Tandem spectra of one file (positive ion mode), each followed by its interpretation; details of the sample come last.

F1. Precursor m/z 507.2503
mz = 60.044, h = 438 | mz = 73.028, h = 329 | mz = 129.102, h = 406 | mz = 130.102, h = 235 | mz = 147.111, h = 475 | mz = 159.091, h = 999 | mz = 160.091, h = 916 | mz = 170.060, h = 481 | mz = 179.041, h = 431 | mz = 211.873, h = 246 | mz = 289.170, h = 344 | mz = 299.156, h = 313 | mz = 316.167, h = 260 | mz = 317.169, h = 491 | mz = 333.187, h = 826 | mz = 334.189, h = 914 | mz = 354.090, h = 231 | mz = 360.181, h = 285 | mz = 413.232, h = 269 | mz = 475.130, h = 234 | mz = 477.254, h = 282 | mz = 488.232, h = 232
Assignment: Fragments with one fitting formula: 73.028 C3H5O2+, 60.044 C2H6NO+. Formula: undetermined. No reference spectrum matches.

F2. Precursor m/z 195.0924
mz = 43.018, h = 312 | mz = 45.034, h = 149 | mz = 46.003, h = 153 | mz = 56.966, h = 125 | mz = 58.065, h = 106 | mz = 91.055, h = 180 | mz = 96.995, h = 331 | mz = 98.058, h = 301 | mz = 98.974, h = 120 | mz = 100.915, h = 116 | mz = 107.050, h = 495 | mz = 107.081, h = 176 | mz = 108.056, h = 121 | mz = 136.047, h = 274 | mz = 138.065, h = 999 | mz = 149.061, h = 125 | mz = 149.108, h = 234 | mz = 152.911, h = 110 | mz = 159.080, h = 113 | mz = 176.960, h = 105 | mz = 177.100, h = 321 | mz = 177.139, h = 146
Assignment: Fragments with one fitting formula: 91.055 C7H7+, 58.065 C3H8N+. Possible markers: 91.055 (benzyl or tropylium). Formula: undetermined. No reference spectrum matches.

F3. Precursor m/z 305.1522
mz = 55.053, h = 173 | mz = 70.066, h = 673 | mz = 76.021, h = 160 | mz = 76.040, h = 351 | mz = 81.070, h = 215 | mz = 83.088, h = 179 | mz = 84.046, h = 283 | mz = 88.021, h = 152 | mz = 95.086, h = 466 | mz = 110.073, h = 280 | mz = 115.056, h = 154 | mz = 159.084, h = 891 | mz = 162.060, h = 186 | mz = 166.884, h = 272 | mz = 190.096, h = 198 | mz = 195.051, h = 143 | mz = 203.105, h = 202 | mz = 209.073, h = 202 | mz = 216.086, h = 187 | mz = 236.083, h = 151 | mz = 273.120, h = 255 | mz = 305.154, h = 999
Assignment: Fragments with one fitting formula: 95.086 C7H11+, 81.070 C6H9+, 76.040 C2H6NO2+, 70.066 C4H8N+, 55.053 C4H7+. Possible markers: 70.066 (proline immonium). Formula: undetermined. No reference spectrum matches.

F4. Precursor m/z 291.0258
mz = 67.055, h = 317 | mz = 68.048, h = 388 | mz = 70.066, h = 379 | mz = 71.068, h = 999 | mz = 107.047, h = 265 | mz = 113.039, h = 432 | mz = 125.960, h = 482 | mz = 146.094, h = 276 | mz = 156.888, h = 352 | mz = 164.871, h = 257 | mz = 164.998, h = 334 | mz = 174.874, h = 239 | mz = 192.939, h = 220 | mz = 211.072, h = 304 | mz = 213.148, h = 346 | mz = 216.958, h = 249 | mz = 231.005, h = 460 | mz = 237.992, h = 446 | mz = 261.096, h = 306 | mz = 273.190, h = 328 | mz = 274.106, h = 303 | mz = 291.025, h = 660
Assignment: Neutral losses: C2H4O2 to 231.005. Fragments with one fitting formula: 113.039 C9H5+, 70.066 C4H8N+, 67.055 C5H7+. Possible markers: 70.066 (proline immonium). Formula: undetermined. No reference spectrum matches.

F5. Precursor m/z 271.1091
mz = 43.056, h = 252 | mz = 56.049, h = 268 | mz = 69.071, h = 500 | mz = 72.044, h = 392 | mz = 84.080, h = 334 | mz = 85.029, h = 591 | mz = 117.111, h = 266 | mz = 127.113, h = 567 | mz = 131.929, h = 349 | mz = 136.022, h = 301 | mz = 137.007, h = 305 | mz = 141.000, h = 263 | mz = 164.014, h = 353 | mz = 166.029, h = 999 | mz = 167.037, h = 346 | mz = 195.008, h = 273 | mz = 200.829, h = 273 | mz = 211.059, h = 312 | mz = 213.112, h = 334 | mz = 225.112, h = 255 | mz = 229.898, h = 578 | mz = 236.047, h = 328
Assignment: Fragments with one fitting formula: 127.113 C8H15O+, 85.029 C4H5O2+, 84.080 C5H10N+, 72.044 C3H6NO+, 56.049 C3H6N+. Possible markers: 84.080 (lysine or pipecolate immonium). Formula: undetermined. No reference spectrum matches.

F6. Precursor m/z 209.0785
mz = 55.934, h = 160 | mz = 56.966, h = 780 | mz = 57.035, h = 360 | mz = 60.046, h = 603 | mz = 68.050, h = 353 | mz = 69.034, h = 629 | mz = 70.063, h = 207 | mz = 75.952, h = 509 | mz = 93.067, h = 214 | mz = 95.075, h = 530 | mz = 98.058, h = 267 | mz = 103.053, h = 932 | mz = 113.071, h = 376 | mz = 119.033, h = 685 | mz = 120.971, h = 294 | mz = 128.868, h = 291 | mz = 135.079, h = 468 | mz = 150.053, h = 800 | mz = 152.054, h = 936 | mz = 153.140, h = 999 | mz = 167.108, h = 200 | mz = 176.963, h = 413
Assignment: Neutral losses: C2H2O3 to 135.079. Fragments with one fitting formula: 113.071 C5H9N2O+, 68.050 C4H6N+. Formula: undetermined. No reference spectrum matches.

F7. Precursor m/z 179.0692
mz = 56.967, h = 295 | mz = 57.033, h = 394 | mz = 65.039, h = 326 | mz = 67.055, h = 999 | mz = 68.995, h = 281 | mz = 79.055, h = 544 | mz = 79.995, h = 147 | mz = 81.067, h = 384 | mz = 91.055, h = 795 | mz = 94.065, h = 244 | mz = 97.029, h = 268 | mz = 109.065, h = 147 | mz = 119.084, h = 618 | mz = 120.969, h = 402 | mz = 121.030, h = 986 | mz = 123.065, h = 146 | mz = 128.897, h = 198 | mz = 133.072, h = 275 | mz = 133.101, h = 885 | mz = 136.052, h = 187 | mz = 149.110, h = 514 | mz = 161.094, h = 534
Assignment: Fragments with one fitting formula: 109.065 C7H9O+, 97.029 C5H5O2+, 91.055 C7H7+, 79.055 C6H7+, 67.055 C5H7+, 65.039 C5H5+, 57.033 C3H5O+. Possible markers: 91.055 (benzyl or tropylium). Formula: undetermined. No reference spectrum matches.

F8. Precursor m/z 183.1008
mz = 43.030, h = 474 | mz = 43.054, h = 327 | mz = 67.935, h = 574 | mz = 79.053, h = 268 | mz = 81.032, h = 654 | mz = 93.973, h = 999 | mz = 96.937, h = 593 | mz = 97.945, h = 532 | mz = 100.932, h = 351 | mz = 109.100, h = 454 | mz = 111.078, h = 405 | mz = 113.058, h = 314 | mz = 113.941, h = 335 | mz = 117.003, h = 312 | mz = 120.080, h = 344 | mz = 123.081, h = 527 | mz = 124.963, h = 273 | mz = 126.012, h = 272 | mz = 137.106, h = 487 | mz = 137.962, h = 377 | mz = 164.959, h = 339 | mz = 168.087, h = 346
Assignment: Neutral losses: C2H4O2 to 123.081, C2H2O3 to 109.100. Fragments with one fitting formula: 43.054 C3H7+. Formula: undetermined. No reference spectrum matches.

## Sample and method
Species: Homo sapiens
Mass spectrometer: 6545 Q-TOF LC/MS
Title: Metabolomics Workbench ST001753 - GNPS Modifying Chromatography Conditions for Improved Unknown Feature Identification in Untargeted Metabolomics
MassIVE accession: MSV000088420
